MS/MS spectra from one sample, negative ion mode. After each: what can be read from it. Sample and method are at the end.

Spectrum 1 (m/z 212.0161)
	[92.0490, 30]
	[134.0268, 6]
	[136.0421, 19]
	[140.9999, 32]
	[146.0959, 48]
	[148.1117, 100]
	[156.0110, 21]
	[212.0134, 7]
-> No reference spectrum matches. No confident formula. The spectrum may be mixed. Eluted at 12.0 min. Energy setting: 30.

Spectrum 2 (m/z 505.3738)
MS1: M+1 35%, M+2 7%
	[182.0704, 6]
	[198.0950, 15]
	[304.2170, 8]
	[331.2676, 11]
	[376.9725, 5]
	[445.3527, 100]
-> The ion is C27H53O8-. A better scan would help confirm this. (p = 0.93). Eluted at 12.0 min. Energy setting: 30.

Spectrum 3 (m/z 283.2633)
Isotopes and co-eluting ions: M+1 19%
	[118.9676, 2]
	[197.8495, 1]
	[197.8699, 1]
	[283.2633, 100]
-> The ion is C18H35O2-. A better scan would help confirm this. Eluted at 12.0 min. Energy setting: 30.

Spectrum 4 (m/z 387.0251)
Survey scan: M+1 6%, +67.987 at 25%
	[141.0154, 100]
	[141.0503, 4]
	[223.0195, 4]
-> Likely salt cluster ion: C10H15O10Na4-. (p = 0.79). Eluted at 12.0 min. Energy setting: 30.

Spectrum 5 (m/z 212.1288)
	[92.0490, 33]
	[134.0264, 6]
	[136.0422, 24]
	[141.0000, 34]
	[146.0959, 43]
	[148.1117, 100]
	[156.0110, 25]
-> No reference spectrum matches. No confident formula. Neutral losses: CH2O2 + H2O to 148.1117. The spectrum may be mixed. Eluted at 12.0 min. Energy setting: 30.

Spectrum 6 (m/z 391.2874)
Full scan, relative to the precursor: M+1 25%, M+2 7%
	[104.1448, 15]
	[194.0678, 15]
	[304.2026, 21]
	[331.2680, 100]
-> Best ion formula, uncertain: C24H39O4-. Much of the strong signal is not assigned to this ion. Eluted at 12.0 min. Energy setting: 30.

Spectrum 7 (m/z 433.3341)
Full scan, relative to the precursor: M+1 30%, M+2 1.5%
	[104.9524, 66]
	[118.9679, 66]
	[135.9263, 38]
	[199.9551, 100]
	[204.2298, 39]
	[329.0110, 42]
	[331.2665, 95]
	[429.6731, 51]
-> Best ion formula, uncertain: C27H45O4-. A better scan would help confirm this. Much of the strong signal is not assigned to this ion. Eluted at 12.0 min. Energy setting: 30.

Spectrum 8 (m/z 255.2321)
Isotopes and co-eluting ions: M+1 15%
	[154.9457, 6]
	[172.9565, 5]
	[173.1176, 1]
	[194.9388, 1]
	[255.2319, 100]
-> Best ion formula, uncertain: C16H31O2-. Eluted at 12.0 min. Energy setting: 30.

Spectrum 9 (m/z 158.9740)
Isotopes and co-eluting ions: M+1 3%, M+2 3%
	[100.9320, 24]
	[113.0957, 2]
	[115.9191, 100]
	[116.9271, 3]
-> Reads as inorganic or metal-containing ion. (p = 0.80). Eluted at 12.0 min. Energy setting: 30.

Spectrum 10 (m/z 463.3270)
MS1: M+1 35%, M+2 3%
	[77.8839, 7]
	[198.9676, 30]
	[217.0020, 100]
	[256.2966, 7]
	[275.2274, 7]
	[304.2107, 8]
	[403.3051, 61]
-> Best ion formula, uncertain: C24H47O8-. A better scan would help confirm this. Much of the strong signal is not assigned to this ion. Eluted at 12.0 min. Energy setting: 30.

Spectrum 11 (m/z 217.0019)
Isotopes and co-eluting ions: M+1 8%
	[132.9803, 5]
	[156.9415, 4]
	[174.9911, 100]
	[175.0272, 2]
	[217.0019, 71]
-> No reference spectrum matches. Formula candidates: C6H6N2O5P-, score 0.15. Eluted at 12.1 min. Energy setting: 30.

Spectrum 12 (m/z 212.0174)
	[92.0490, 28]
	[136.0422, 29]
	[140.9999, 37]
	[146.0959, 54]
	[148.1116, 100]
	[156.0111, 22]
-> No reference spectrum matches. No confident formula. The spectrum may be mixed. Eluted at 12.1 min. Energy setting: 30.

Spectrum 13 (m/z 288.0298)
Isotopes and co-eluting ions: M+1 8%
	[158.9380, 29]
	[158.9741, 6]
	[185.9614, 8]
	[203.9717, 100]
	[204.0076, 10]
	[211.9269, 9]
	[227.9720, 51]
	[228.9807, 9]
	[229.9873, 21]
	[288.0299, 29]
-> Reads as inorganic or metal-containing ion. (p = 0.80). Eluted at 12.1 min. Energy setting: 30.

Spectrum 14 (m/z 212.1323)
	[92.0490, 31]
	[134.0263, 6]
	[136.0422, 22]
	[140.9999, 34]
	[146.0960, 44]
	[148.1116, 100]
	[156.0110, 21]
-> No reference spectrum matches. No confident formula. The spectrum may be mixed. Eluted at 12.1 min. Energy setting: 30.

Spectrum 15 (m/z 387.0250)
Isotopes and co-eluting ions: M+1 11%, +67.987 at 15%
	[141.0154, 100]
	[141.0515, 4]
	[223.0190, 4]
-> Likely salt cluster ion: C10H15O10Na4-. (p = 0.79). Eluted at 12.1 min. Energy setting: 30.

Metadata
Organism: Homo sapiens
Acquired on: Thermo Q Exactive Plus Orbitrap
Run details: method: CSH, negative mode; time: time point 20; material: jejunum lumen supernatant; factor: Time point 20
Study: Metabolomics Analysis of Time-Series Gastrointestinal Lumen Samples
